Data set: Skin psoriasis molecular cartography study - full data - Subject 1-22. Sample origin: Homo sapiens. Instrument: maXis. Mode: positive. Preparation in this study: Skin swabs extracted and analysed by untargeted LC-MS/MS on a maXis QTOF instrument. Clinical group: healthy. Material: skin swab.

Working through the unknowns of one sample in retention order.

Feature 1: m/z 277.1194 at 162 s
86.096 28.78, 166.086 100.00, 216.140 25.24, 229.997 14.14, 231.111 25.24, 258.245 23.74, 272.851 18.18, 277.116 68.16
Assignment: Ion C14H17N2O4+, likely [M+H]+ of C14H16N2O4; structure open. This scan alone may not settle the call. (p = 0.85).
Candidates for C14H18N2O5 [M+H-H2O]+, with the chance of each: Glutamylphenylalanine, NC(CCC(=O)NC(Cc1ccccc1)C(=O)O)C(=O)O 13%; something else 87%

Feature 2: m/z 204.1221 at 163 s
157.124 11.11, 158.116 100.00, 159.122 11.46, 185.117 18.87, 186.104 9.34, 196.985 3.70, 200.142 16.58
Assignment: Neutral losses: CH2O2 to 158.116. Composition C9H18NO4+; not identified further. This scan alone may not settle the call.

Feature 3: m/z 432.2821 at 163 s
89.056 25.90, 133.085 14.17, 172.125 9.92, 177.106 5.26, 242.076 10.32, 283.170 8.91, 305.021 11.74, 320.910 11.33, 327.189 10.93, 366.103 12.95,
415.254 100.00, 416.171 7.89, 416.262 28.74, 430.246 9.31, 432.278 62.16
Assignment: Neutral losses: NH3 to 415.254. [M+NH4]+ of C18H38O10, probably Nonaethylene glycol, OCCOCCOCCOCCOCCOCCOCCOCCOCCO. This scan alone may not settle the call. (p = 0.77).
Candidates for C18H38O10 [M+NH4]+, with the chance of each: Nonaethylene glycol, OCCOCCOCCOCCOCCOCCOCCOCCOCCO 77%; something else 23%
